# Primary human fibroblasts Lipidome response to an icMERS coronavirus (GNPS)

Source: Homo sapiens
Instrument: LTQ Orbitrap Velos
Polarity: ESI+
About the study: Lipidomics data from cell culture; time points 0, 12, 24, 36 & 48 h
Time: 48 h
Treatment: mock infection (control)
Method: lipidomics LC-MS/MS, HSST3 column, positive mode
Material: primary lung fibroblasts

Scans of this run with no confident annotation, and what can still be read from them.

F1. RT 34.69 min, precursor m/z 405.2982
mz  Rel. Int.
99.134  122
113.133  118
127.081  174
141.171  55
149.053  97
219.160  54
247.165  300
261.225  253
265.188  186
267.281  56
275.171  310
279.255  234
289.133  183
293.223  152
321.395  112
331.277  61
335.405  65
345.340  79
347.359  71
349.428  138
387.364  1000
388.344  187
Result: Tentative composition C25H41O4+. This scan alone may not settle the call. Much of the strong signal is not assigned to this ion.

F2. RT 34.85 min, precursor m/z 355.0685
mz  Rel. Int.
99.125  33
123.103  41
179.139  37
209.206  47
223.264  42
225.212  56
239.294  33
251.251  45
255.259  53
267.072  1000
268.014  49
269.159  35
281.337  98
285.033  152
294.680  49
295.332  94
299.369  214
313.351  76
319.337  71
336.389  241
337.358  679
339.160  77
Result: Reads as siloxane background ion. This scan alone may not settle the call. (p = 0.93)

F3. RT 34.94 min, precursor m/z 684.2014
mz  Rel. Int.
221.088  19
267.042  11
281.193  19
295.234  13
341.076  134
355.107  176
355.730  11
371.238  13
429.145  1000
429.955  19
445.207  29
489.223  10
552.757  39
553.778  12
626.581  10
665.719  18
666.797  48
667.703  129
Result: Reads as siloxane background ion. This scan alone may not settle the call. (p = 0.93)

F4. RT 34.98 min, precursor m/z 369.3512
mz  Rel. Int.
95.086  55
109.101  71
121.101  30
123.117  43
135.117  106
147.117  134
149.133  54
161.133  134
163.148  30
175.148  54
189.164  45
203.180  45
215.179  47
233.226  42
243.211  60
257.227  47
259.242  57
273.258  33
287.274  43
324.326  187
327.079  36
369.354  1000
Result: Ion formula C27H45+; adduct and structure open. (p = 0.99).
Peak assignments: m/z 95.086 C7H11+ | m/z 109.101 C8H13+ | m/z 121.101 C9H13+ | m/z 123.117 C9H15+ | m/z 135.117 C10H15+ | m/z 147.117 C11H15+ | m/z 149.133 C11H17+ | m/z 161.133 C12H17+ | m/z 163.148 C12H19+ | m/z 175.148 C13H19+ (loss of C14H26) | m/z 189.164 C14H21+ (loss of C13H24) | m/z 203.180 C15H23+ (loss of C12H22) | m/z 215.179 C16H23+ (loss of C11H22) | m/z 233.226 C17H29+ (loss of C10H16) | m/z 243.211 C18H27+ (loss of C9H18) | m/z 257.227 C19H29+ (loss of C8H16) | m/z 259.242 C19H31+ (loss of C8H14) | m/z 273.258 C20H33+ (loss of C7H12) | m/z 287.274 C21H35+ (loss of C6H10) | m/z 369.354 C27H45+ precursor

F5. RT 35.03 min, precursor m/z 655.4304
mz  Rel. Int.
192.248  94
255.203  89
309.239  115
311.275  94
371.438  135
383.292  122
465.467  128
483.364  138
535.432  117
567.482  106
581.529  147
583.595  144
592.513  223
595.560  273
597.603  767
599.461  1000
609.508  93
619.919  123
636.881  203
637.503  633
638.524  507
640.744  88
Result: Tentative composition C38H59N2O7+. Another ion of the same compound would help confirm this. Much of the strong signal is not assigned to this ion.

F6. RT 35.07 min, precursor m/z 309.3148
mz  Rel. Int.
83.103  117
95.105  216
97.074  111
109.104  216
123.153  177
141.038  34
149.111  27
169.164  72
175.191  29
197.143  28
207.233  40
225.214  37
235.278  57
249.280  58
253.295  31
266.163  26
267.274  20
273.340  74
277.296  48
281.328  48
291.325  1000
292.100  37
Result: Tentative composition C21H41O+. This scan alone may not settle the call.

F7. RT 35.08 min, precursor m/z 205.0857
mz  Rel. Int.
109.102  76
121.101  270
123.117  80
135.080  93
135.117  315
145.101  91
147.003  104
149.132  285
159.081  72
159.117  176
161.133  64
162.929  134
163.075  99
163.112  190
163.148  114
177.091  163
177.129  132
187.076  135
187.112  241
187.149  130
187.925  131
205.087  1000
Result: Ion formula C12H13O3+; adduct and structure open.

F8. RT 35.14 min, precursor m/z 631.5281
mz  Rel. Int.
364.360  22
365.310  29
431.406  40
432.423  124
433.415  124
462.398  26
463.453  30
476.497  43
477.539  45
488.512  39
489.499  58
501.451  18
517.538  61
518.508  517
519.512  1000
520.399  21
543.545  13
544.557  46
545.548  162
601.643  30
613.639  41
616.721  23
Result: Reads as inorganic or metal-containing ion. (p = 0.80)

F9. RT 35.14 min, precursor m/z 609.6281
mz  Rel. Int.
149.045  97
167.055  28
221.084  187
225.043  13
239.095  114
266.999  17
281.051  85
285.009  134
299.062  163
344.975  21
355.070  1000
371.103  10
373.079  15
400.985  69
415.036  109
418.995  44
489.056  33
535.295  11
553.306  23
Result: Reads as siloxane background ion. (p = 0.95)

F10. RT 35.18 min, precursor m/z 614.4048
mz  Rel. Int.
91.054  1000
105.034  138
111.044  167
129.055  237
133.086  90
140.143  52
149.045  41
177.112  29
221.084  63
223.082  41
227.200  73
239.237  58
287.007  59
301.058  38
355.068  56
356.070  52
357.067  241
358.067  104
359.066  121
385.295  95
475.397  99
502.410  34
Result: Ion C36H56NO7+, likely [M+NH4]+ of C36H52O7; structure open. This scan alone may not settle the call. (p = 0.78).
Candidates for C36H52O7 [M+NH4]+, with the chance of each: CCCCCCCCCCCCCCCC(=O)OCC(O)C1OC(c2ccccc2)OC2COC(c3ccccc3)OC21, p=15% | CC(C)CCCCCCCCCCCCC(=O)OCC(O)C1OC(c2ccccc2)OC2COC(c3ccccc3)OC21, p=8% | something else, p=77%
Peak assignments: m/z 91.054 C7H7+ | m/z 105.034 C7H5O+ | m/z 111.044 C6H7O2+ | m/z 129.055 C6H9O3+ | m/z 149.045 C5H9O5+ | m/z 223.082 C8H15O7+ | m/z 227.200 C14H27O2+ | m/z 239.237 C16H31O+ | m/z 385.295 C22H41O5+ | m/z 475.397 C34H51O+ (loss of C2H5NO6)

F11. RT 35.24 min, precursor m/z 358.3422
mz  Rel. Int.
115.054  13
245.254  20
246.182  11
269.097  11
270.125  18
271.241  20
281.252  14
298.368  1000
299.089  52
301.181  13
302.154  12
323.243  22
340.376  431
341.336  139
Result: Tentative composition C20H44N3O2+. This scan alone may not settle the call. Much of the strong signal is not assigned to this ion.

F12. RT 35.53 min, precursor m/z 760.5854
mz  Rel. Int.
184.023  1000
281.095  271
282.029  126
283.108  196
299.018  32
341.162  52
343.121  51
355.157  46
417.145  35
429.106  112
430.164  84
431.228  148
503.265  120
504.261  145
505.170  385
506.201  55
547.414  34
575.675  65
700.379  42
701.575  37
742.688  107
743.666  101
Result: Tentatively the lipid PC 34:1 (C42H82NO8P, [M+H]+). (p = 0.68).
Peak assignments: m/z 184.023 C7H6NO5+

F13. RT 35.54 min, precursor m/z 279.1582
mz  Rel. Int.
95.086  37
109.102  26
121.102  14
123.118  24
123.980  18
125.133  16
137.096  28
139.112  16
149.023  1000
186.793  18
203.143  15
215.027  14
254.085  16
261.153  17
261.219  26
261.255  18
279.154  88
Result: Tentatively Dibutyl phthalate, CCCCOC(=O)c1ccccc1C(=O)OCCCC or a related isomer (C16H22O4, [M+H]+). Class: Benzene and substituted derivatives. (p = 0.51).
Candidates for C16H22O4 [M+H]+, with the chance of each: Dibutyl phthalate, CCCCOC(=O)c1ccccc1C(=O)OCCCC, p=51% | Diisobutyl phthalate, CC(C)COC(=O)c1ccccc1C(=O)OCC(C)C, p=7% | MEHP, CCCCC(CC)COC(=O)c1ccccc1C(=O)O, p=5% | something else, p=37%
Peak assignments: m/z 149.023 C8H5O3+ (loss of C8H18O)

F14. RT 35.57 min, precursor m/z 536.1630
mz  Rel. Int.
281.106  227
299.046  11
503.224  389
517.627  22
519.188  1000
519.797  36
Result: Reads as siloxane background ion. This scan alone may not settle the call. (p = 0.93)

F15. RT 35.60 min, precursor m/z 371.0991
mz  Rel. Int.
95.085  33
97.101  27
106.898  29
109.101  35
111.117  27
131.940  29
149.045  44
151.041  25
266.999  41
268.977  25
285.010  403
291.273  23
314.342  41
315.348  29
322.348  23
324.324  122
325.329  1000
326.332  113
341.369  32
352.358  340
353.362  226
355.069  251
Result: Reads as siloxane background ion. This scan alone may not settle the call. (p = 0.91)

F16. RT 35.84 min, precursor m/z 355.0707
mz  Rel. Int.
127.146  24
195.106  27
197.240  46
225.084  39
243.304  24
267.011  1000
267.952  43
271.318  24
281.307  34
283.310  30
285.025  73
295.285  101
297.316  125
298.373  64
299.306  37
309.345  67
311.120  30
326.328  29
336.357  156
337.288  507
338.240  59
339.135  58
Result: Reads as siloxane background ion. This scan alone may not settle the call. (p = 0.93)

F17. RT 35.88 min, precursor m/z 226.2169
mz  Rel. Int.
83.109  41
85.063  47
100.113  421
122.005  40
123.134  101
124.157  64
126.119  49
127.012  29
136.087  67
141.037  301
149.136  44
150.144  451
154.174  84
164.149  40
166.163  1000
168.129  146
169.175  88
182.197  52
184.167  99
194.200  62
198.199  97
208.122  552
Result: Tentative composition C14H28NO+. This scan alone may not settle the call. Much of the strong signal is not assigned to this ion.

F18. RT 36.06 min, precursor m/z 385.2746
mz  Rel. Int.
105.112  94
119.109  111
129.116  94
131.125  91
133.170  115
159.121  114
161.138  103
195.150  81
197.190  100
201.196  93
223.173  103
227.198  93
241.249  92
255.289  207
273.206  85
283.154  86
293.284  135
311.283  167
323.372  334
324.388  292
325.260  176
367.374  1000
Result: Ion formula C25H37O3+; adduct and structure open. This scan alone may not settle the call. Much of the strong signal is not assigned to this ion.

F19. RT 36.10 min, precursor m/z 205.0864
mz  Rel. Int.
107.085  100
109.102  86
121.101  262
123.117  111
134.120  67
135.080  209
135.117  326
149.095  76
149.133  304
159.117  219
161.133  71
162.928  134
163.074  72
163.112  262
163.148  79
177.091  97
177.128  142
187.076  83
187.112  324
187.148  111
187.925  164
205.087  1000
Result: Ion formula C12H13O3+; adduct and structure open.

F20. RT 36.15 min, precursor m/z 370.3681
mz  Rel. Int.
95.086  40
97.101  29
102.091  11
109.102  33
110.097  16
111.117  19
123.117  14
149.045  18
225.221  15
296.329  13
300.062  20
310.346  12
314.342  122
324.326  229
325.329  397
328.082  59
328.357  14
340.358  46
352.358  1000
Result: Neutral losses: H2O to 352.358, C2H6O to 324.326. Formula: undetermined. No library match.

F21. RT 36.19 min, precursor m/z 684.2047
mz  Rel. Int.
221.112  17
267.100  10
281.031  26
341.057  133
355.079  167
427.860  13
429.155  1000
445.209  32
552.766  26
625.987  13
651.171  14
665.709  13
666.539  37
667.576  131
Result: Reads as siloxane background ion. This scan alone may not settle the call. (p = 0.93)

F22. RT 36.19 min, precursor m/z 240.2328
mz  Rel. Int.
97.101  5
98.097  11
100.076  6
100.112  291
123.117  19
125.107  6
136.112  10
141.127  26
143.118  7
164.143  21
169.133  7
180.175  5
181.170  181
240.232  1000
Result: Tentative composition C15H30NO+. (p = 0.64).
Peak assignments: m/z 100.112 C6H14N+ (loss of C9H16O) | m/z 123.117 C9H15+ (loss of C6H15NO) | m/z 141.127 C9H17O+ (loss of C6H13N) | m/z 240.232 C15H30NO+ precursor
